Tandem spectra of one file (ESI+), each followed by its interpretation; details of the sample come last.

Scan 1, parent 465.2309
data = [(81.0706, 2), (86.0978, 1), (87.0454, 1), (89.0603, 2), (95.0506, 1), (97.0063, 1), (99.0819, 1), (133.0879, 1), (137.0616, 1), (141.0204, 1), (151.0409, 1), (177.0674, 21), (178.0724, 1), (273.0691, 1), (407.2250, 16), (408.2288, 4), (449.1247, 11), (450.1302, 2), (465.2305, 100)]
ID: C19H38NaO11+; most likely C19H38O11 as [M+Na]+. No structure assigned. This ion alone may not settle the call. (p = 0.85). Elutes at 145 s.
Peak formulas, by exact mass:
  81.0706 C6H9+
  89.0603 C4H9O2+
  407.2250 C17H36NaO9+ (C2H2O2 lost)
  465.2305 precursor

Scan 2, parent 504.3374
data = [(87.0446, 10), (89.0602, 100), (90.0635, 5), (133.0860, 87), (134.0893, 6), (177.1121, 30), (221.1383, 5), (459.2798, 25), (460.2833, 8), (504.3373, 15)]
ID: Tentatively CCOCCOCCOCCOCCOCCOCCOCCOCCOCCOCCO (C22H46O11, [M+NH4]+). Likely class: Organooxygen compounds. (p = 0.64). Elutes at 136 s.
Chance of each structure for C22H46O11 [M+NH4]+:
  CCOCCOCCOCCOCCOCCOCCOCCOCCOCCOCCO: 0.64
  OCCOCCOCCOCCOCCCCOCCOCCOCCOCCOCCO: 0.03
  other: 0.33
Peak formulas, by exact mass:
  87.0446 C4H7O2+
  89.0602 C4H9O2+
  221.1383 C10H21O5+
  459.2798 C20H43O11+ (C2H7N lost)
  504.3373 precursor

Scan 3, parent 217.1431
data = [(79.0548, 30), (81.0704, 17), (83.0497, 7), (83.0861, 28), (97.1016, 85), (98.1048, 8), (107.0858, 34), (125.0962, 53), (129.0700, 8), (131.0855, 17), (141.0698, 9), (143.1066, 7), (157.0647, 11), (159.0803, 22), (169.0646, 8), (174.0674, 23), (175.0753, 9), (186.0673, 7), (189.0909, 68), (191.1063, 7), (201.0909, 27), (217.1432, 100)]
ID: C11H21O4+; most likely C11H20O4 as [M+H]+. No structure assigned. (p = 0.81). Elutes at 140 s.
Peak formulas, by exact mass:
  79.0548 C6H7+ (C5H14O4 lost)
  81.0704 C6H9+ (C5H12O4 lost)
  83.0497 C5H7O+ (C6H14O3 lost)
  83.0861 C6H11+ (C5H10O4 lost)
  97.1016 C7H13+ (C4H8O4 lost)
  107.0858 C8H11+ (C3H10O4 lost)
  125.0962 C8H13O+ (C3H8O3 lost)
  129.0700 C10H9+ (CH12O4 lost)
  131.0855 C10H11+ (CH10O4 lost)
  143.1066 C8H15O2+ (C3H6O2 lost)
  217.1432 precursor

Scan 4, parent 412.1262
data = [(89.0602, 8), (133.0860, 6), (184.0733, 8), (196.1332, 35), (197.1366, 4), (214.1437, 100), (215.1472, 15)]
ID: By mass alone: 89.0602 C4H9O2+. Candidate ion formulas, none certain: C15H26NO10S+ (95% of fragment height). Elutes at 130 s.

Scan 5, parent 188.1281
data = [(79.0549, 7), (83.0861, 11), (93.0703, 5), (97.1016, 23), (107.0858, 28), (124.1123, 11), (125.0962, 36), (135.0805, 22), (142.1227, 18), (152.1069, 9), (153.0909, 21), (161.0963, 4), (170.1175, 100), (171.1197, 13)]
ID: Tentatively 9-amino-9-oxononanoic acid, NC(=O)CCCCCCCC(=O)O (C9H17NO3, [M+H]+). Likely class: Fatty Acyls. (p = 0.52). Elutes at 134 s.
Chance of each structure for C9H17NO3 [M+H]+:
  9-amino-9-oxononanoic acid, NC(=O)CCCCCCCC(=O)O: 0.52
  8-amino-7-oxononanoic acid, CC(N)C(=O)CCCCCC(=O)O: 0.07
  8-amino-2-methyl-8-oxooctanoic acid, CC(CCCCCC(N)=O)C(=O)O: 0.05
  other: 0.36
Peak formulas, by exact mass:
  79.0549 C6H7+ (C3H11NO3 lost)
  83.0861 C6H11+ (C3H7NO3 lost)
  93.0703 C7H9+ (C2H9NO3 lost)
  97.1016 C7H13+ (C2H5NO3 lost)
  107.0858 C8H11+ (CH7NO3 lost)
  124.1123 C8H14N+ (CH2O2 + H2O lost)
  125.0962 C8H13O+ (CH5NO2 lost)
  135.0805 C9H11O+ (2 H2O + NH3 lost)
  142.1227 C8H16NO+ (CH2O2 lost)
  152.1069 C9H14NO+ (2 H2O lost)
  153.0909 C9H13O2+ (H2O + NH3 lost)
  170.1175 C9H16NO2+ (H2O lost)

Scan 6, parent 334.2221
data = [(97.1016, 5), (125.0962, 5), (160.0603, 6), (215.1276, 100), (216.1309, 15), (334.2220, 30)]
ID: Composition C16H32NO6+; not identified further. This scan alone may not settle the call. (p = 0.98). Elutes at 139 s.
Peak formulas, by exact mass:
  97.1016 C7H13+
  125.0962 C8H13O+
  160.0603 C6H10NO4+ (C10H22O2 lost)
  215.1276 C11H19O4+ (C5H13NO2 lost)
  334.2220 precursor

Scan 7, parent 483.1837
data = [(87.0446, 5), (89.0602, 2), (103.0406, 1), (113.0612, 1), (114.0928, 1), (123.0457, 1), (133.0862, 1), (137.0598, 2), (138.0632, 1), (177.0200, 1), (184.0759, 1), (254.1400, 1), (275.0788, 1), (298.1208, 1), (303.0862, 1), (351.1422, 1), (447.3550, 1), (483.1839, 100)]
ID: C21H32NaO11+; most likely C21H32O11 as [M+Na]+. No structure assigned. This scan alone may not settle the call. (p = 0.91). Elutes at 134 s.
Peak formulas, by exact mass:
  87.0446 C4H7O2+
  89.0602 C4H9O2+
  137.0598 C8H9O2+
  298.1208 C18H18O4+•
  351.1422 C16H24NaO7+ (C5H8O4 lost)
  483.1839 precursor

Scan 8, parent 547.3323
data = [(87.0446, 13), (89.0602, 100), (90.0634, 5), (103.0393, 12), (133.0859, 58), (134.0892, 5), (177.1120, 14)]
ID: Likely dodecaethylene glycol, OCCOCCOCCOCCOCCOCCOCCOCCOCCOCCOCCOCCO (C24H50O13, [M+H]+). Likely class: Organooxygen compounds. (p = 0.83). Elutes at 146 s.
Chance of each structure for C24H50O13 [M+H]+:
  dodecaethylene glycol, OCCOCCOCCOCCOCCOCCOCCOCCOCCOCCOCCOCCO: 0.83
  other: 0.17
Peak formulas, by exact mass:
  87.0446 C4H7O2+
  89.0602 C4H9O2+ (*CCOCCO)
  103.0393 C4H7O3+

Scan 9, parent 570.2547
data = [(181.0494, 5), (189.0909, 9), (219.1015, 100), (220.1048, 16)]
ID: [M+NH4]+ of C27H36O12; a weak lead is 5'-Methoxyisolariciresinol 3alpha-O-beta-glucopyranoside, COc1cc2c(cc1O)C(c1cc(OC)c(O)c(OC)c1)C(COC1OC(CO)C(O)C(O)C1O)C(CO)C2 or something close to it. Likely class: Lignan glycosides. (p = 0.53). Elutes at 144 s.
Chance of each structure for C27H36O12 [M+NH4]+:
  5'-Methoxyisolariciresinol 3alpha-O-beta-glucopyranoside, COc1cc2c(cc1O)C(c1cc(OC)c(O)c(OC)c1)C(COC1OC(CO)C(O)C(O)C1O)C(CO)C2: 0.18
  Lyoniside, COc1cc(C2c3c(cc(OC)c(O)c3OC)CC(CO)C2COC2OCC(O)C(O)C2O)cc(OC)c1O: 0.13
  other: 0.69
Peak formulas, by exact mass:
  181.0494 C9H9O4+
  189.0909 C12H13O2+
  219.1015 C13H15O3+

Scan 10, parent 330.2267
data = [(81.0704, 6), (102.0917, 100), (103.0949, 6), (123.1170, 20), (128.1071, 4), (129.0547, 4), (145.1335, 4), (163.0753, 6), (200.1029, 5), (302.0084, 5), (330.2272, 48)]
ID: C17H32NO5+; most likely C17H31NO5 as [M+H]+. No structure assigned. Likely class: Fatty Acyls. (p = 0.89). Elutes at 136 s.
Chance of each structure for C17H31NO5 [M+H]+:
  CCOC(=O)CCC(=O)OC1CC(C)(C)N(CCO)C(C)(C)C1 (in silico): 0.20
  CCOC(=O)CCC(=O)OC(C)N1C(C)(C)CC(O)CC1(C)C: 0.03
  other: 0.77
Peak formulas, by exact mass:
  81.0704 C6H9+
  102.0917 C5H12NO+
  123.1170 C9H15+
  128.1071 C7H14NO+
  129.0547 C6H9O3+
  163.0753 C10H11O2+ (C7H21NO3 lost)
  330.2272 precursor

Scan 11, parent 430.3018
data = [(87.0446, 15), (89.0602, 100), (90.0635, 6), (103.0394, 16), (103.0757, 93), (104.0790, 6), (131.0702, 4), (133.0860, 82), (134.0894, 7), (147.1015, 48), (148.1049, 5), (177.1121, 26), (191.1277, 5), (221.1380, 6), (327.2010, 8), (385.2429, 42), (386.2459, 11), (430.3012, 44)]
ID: By mass alone: 103.0757 C5H11O2+, 103.0394 C4H7O3+, 89.0602 C4H9O2+, 87.0446 C4H7O2+. Commonly read as 89.0602 (polyethylene glycol unit), though other structures fit. Elutes at 140 s.

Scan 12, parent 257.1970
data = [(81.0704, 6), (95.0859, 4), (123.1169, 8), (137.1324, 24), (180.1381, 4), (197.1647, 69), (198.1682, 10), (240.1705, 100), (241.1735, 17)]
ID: Tentatively [3-[(carbamoylamino)methyl]-3,5,5-trimethylcyclohexyl]urea, CC1(C)CC(NC(N)=O)CC(C)(CNC(N)=O)C1 (C12H24N4O2, [M+H]+). (p = 0.67). Elutes at 138 s.
Chance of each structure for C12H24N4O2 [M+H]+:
  [3-[(carbamoylamino)methyl]-3,5,5-trimethylcyclohexyl]urea, CC1(C)CC(NC(N)=O)CC(C)(CNC(N)=O)C1: 0.67
  other: 0.33
Peak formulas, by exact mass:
  81.0704 C6H9+ (C6H16N4O2 lost)
  95.0859 C7H11+ (C5H14N4O2 lost)
  123.1169 C9H15+ (C3H10N4O2 lost)
  137.1324 C10H17+ (C2H8N4O2 lost)
  180.1381 C11H18NO+ (CH7N3O lost)
  197.1647 C11H21N2O+ (CH4N2O lost)
  240.1705 C12H22N3O2+ (NH3 lost)

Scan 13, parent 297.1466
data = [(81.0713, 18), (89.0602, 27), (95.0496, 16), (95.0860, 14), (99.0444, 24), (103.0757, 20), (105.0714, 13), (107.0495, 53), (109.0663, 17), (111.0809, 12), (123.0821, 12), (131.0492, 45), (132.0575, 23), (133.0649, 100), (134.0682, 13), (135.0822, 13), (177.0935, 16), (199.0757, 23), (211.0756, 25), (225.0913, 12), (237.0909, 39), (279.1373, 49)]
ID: C19H21O3+; most likely C19H20O3 as [M+H]+. No structure assigned. This scan alone may not settle the call. (p = 0.74). Elutes at 138 s.
Peak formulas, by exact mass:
  95.0496 C6H7O+
  95.0860 C7H11+
  99.0444 C5H7O2+ (C14H14O lost)
  103.0757 C5H11O2+ (C14H10O lost)
  107.0495 C7H7O+ (C12H14O2 lost)
  111.0809 C7H11O+ (C12H10O2 lost)
  131.0492 C9H7O+ (C10H14O2 lost)
  132.0575 C9H8O+•
  133.0649 C9H9O+ (C10H12O2 lost)
  199.0757 C13H11O2+ (C6H10O lost)
  211.0756 C14H11O2+ (C5H10O lost)
  225.0913 C15H13O2+ (C4H8O lost)
  237.0909 C16H13O2+ (C3H8O lost)
  279.1373 C19H19O2+ (H2O lost)

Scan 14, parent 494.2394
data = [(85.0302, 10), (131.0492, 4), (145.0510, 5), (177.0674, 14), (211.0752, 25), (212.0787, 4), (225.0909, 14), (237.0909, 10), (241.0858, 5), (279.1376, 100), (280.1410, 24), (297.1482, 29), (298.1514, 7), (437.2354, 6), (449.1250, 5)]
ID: C25H36NO9+; most likely C25H32O9 as [M+NH4]+. No structure assigned. Some main peaks are unassigned, so the spectrum may be mixed. Elutes at 143 s.

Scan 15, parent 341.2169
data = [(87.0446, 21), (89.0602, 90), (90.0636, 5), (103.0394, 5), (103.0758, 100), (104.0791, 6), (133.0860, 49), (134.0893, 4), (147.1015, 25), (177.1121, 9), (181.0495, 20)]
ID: Tentatively COCCOCCOCCOCCOCCOCCOCCO (C15H32O8, [M+H]+). Likely class: Organooxygen compounds. (p = 0.69). Elutes at 133 s.
Chance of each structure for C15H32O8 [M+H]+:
  COCCOCCOCCOCCOCCOCCOCCO: 0.69
  other: 0.31
Peak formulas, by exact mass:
  87.0446 C4H7O2+
  89.0602 C4H9O2+
  103.0394 C4H7O3+
  103.0758 C5H11O2+
  147.1015 C7H15O3+ (C8H18O5 lost)

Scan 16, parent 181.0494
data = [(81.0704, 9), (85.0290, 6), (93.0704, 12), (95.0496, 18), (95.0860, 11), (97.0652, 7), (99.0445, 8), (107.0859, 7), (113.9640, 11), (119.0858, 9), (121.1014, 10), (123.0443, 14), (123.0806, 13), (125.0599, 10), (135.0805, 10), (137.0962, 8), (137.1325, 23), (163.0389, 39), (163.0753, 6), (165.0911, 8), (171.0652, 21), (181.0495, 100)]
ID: Composition C9H9O4+; not identified further. May be an in-source fragment. Elutes at 146 s.

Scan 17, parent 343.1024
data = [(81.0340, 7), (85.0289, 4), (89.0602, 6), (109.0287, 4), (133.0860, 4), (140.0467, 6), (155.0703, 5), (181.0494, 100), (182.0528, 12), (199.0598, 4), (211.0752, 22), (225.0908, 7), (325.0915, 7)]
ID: [M+H-H2O]+ of C15H20O10; a weak lead is COc1cc(C(=O)OCC2OC(O)C(O)C(O)C2O)cc(OC)c1O or something close to it. (p = 0.52). Elutes at 144 s.
Chance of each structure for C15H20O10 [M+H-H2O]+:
  COc1cc(C(=O)OCC2OC(O)C(O)C(O)C2O)cc(OC)c1O: 0.38
  Benzoic acid + 1O, 2MeO, O-Hex, COc1cc(C(=O)OC2OC(CO)C(O)C(O)C2O)cc(OC)c1O: 0.06
  other: 0.56
Peak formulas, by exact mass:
  81.0340 C5H5O+
  85.0289 C4H5O2+
  89.0602 C4H9O2+
  109.0287 C6H5O2+
  155.0703 C8H11O3+ (C7H8O6 lost)
  181.0494 C9H9O4+ (C6H10O5 lost)
  199.0598 C9H11O5+ (C6H8O4 lost)
  211.0752 C14H11O2+ (CH8O7 lost)
  325.0915 C15H17O8+ (H2O lost)

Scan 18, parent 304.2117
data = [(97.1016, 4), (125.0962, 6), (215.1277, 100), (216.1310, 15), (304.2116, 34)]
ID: C15H30NO5+; most likely C15H30NO5 as [M]+. No structure assigned. (p = 0.79). Elutes at 140 s.
Chance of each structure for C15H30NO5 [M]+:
  C[N+](C)(CCO)CCOC(=O)CCCCCCCC(=O)O (in silico): 0.18
  other: 0.82
Peak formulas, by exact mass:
  97.1016 C7H13+
  125.0962 C8H13O+ (C7H17NO4 lost)
  215.1277 C11H19O4+ (C4H11NO lost)
  304.2116 precursor

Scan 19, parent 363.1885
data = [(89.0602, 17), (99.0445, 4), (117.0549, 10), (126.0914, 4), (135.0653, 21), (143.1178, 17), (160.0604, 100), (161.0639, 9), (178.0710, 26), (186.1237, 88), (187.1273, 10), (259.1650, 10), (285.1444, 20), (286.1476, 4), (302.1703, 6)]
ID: By mass alone: 117.0549 C5H9O3+, 89.0602 C4H9O2+. Commonly read as 89.0602 (polyethylene glycol unit), though other structures fit. Elutes at 136 s.

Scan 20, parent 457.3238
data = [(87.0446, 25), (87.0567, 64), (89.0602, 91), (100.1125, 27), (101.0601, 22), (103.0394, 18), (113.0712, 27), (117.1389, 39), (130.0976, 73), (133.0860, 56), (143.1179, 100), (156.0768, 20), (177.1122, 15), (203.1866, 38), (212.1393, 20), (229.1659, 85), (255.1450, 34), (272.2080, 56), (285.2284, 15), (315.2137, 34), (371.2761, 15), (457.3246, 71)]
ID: The ion at 229.1659 would be the monomer if this is a proton-bound dimer. By mass alone: 156.0768 C6H10N3O2+, 130.0976 C5H12N3O+, 117.1389 C6H17N2+, 113.0712 C5H9N2O+, 103.0394 C4H7O3+, 101.0601 C5H9O2+, 100.1125 C6H14N+, 89.0602 C4H9O2+, 87.0446 C4H7O2+. Commonly read as 89.0602 (polyethylene glycol unit), though other structures fit. Elutes at 141 s.

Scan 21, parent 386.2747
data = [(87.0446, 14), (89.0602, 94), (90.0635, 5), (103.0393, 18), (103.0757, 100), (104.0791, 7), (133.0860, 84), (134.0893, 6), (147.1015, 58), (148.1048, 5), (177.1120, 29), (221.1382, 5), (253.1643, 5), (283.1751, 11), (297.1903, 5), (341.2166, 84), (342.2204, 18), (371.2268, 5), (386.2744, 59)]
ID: Ion formula probably C17H40NO8+. (p = 0.59). Elutes at 132 s.
Peak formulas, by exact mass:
  87.0446 C4H7O2+
  89.0602 C4H9O2+
  103.0393 C4H7O3+
  103.0757 C5H11O2+
  147.1015 C7H15O3+
  253.1643 C11H25O6+ (C6H15NO2 lost)
  283.1751 C12H27O7+ (C5H13NO lost)
  297.1903 C13H29O7+ (C4H11NO lost)
  341.2166 C15H33O8+ (C2H7N lost)
  386.2744 precursor

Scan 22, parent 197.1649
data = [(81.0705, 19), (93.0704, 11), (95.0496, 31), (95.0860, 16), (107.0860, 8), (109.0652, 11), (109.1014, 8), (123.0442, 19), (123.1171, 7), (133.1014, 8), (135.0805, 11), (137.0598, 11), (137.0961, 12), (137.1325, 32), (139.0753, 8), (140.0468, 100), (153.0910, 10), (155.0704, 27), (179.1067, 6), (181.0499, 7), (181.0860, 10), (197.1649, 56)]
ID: Ion formula probably C11H21N2O+. This spectrum alone may not be enough to confirm it. Elutes at 138 s.

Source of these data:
Sample origin: Homo sapiens
Instrument: Q Exactive
Study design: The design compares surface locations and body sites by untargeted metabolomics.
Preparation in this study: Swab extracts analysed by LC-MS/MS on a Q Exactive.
Area: right
Material: skin swab
Study: MS Human habitat Group 3
Tags: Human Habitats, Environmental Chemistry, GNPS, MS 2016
